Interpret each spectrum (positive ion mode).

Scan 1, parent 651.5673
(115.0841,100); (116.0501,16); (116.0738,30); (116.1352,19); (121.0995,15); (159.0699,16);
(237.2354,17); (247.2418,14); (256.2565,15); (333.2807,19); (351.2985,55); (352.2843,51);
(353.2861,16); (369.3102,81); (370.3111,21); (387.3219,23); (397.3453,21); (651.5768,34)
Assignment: Tentative composition C39H75N2O5+. Eluted at 11.8 min.

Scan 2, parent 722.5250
(177.0121,15); (211.9877,13); (244.1338,15); (267.0225,17) C15H8O3P+; (294.9588,12); (316.2079,13) C23H26N+;
(453.2198,40) C27H34O4P+; (579.3592,96) C36H52O4P+; (581.3793,11) C36H54O4P+; (621.4561,12); (685.4327,14); (699.0024,13);
(705.4002,12); (705.4996,100) C45H70O4P+; (705.6789,15); (706.5128,39) C45H71O4P+•; (707.4977,16); (722.5270,12) C45H73NO4P+ (precursor)
Assignment: Tentative composition C45H73NO4P+. This ion alone may not settle the call. (p = 0.59). Eluted at 12.1 min.

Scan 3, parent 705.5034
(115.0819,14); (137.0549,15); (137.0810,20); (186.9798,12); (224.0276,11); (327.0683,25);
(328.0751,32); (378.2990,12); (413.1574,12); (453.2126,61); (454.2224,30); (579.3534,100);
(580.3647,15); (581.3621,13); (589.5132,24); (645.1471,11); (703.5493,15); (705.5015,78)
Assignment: Tentative composition C45H70O4P+. This scan alone may not settle the call. Some main peaks are unassigned, so the spectrum may be mixed. Eluted at 12.1 min.

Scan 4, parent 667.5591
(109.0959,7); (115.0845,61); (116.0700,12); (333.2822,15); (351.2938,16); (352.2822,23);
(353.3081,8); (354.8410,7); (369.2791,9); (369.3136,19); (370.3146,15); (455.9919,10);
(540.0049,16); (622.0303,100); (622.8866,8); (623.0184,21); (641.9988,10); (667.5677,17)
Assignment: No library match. No confident formula. Low-mass fragments fit 116.0700 C5H10NO2+. Eluted at 12.3 min.

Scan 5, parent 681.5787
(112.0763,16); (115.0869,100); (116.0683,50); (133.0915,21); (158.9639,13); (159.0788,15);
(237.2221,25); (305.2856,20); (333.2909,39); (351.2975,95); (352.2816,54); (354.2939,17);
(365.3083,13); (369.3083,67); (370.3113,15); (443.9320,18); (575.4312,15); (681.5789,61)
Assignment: Tentative composition C40H77N2O6+. Eluted at 12.4 min.

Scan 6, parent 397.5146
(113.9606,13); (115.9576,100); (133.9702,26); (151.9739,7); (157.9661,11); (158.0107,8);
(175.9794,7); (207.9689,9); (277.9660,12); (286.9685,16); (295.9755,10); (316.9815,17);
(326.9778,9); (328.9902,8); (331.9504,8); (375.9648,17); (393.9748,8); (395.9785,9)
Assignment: Reads as inorganic or metal-containing ion. This scan alone may not settle the call. (p = 0.67). Eluted at 12.7 min.

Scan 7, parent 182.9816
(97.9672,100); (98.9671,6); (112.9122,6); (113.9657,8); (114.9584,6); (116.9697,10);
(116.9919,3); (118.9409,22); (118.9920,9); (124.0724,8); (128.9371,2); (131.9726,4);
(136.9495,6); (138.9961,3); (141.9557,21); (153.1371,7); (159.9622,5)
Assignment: Reads as inorganic or metal-containing ion. This scan alone may not settle the call. (p = 0.73). Eluted at 13.1 min.

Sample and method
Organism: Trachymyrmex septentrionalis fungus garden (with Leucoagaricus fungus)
Acquired on: maXis
Health: healthy
Latitude and longitude as deposited: 34.39 N, 79.00 W
Extract: dichloromethane-methanol 2:1
Material: fungus garden
Method: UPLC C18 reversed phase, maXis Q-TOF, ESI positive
Setting: North Carolina (colony collection site)
Study: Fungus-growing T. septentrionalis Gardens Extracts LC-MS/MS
Keywords: Trachymyrmex septentrionalis
